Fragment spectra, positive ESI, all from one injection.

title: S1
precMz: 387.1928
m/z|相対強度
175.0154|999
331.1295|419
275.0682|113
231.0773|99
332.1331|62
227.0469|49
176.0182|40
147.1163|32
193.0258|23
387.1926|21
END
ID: Tentative composition C19H32O6P+. tR 290 s.
Candidates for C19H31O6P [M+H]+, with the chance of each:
  CC(C)(C)c1ccc(OP2(=O)OCC(CO)(CO)CO2)c(C(C)(C)C)c1 (in silico) (0.18)
  other (0.82)
Peaks:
  387.1926: C19H32O6P+ precursor
  331.1295: C15H24O6P+ loss of C4H8
  275.0682: C11H16O6P+ loss of C8H16
  231.0773: C10H16O4P+ loss of C9H16O2
  227.0469: C10H12O4P+ loss of C9H20O2
  175.0154: C6H8O4P+

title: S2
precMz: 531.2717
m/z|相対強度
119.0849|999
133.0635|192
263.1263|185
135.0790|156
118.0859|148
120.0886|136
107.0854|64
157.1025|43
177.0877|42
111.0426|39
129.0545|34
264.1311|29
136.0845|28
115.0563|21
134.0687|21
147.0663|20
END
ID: Low-mass fragments fit 119.0849 C9H11+, 118.0859 C5H12NO2+, 107.0854 C8H11+. tR 299 s.

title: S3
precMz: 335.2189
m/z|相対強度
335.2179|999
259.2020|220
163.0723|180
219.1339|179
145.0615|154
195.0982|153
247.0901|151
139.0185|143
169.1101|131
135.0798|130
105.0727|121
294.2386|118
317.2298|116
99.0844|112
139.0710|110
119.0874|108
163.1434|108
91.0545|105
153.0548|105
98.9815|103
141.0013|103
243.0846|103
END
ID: Tentative composition C18H32NaO4+. tR 301 s.

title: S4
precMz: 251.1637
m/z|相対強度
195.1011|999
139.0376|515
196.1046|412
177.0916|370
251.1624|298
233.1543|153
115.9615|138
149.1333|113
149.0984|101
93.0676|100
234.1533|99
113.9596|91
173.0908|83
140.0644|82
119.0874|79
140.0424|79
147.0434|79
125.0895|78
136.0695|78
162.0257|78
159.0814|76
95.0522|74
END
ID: Likely formula C15H22O3 ([M+H]+, ion C15H23O3+). tR 304 s.
Peaks:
  251.1624: C15H23O3+ precursor
  233.1543: C15H21O2+ loss of H2O
  195.1011: C11H15O3+ loss of C4H8
  177.0916: C11H13O2+ loss of C4H10O
  139.0376: C7H7O3+ loss of C8H16

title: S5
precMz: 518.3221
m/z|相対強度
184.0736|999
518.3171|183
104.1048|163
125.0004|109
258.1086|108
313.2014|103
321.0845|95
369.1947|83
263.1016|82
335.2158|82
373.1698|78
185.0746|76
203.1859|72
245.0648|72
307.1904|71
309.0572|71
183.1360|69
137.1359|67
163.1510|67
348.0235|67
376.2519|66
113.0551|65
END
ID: A weak lead: LPC 18:3, C26H48NO7P, [M+H]+. tR 314 s.
Peaks:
  518.3171: C26H49NO7P+ precursor
  307.1904: C18H27O4+
  263.1016: C11H20O5P+
  258.1086: C8H21NO6P+
  183.1360: C11H19O2+
  125.0004: C2H6O4P+

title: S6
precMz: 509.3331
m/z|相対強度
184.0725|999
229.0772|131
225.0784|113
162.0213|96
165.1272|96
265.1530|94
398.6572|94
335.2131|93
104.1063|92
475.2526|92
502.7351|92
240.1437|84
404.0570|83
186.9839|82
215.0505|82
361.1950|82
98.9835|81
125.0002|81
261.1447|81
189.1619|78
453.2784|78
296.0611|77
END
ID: Tentative composition C24H50N2O7P+. A better scan would help confirm this. tR 316 s.
Candidates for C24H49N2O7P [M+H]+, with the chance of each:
  CCCCCCCCCCCCCCCC(=O)NC(COP(=O)([O-])OCC[N+](C)(C)C)C(=O)O (0.25)
  other (0.75)
Peaks:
  265.1530: C14H21N2O3+
  189.1619: C14H21+
  165.1272: C11H17O+
  125.0002: C2H6O4P+
  104.1063: C5H14NO+
  98.9835: H4O4P+

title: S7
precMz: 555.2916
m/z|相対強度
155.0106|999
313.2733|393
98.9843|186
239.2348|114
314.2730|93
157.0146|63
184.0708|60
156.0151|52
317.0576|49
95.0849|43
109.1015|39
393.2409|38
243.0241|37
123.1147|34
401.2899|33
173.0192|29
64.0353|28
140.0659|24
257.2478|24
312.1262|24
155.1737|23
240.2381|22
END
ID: Probably LPI 16:0, C25H49O12P, as [M+H-H2O]+. tR 330 s.
Peaks:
  313.2733: C19H37O3+
  239.2348: C16H31O+
  155.0106: C3H8O5P+
  98.9843: H4O4P+
  95.0849: C7H11+

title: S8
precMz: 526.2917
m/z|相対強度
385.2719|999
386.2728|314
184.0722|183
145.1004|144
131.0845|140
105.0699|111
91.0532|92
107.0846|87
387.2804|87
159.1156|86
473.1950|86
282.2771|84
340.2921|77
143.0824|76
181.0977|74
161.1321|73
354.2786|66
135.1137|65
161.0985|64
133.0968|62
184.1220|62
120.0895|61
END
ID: Tentative composition C27H45NO7P+. Class: Glycerophospholipids. tR 336 s.
Peaks:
  385.2719: C25H37O3+ loss of C2H8NO4P
  354.2786: C24H36NO+ loss of C3H9O6P
  282.2771: C18H36NO+
  181.0977: C7H18O3P+
  161.1321: C12H17+
  159.1156: C12H15+
  145.1004: C11H13+
  131.0845: C10H11+
  107.0846: C8H11+
  105.0699: C8H9+
  91.0532: C7H7+

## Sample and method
Organism: Homo sapiens
Mass spectrometer: maXis
Material: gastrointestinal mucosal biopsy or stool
Method: organic extract, maXis
Study: Human dataset
Keywords: Human, Gastrointestinal tract
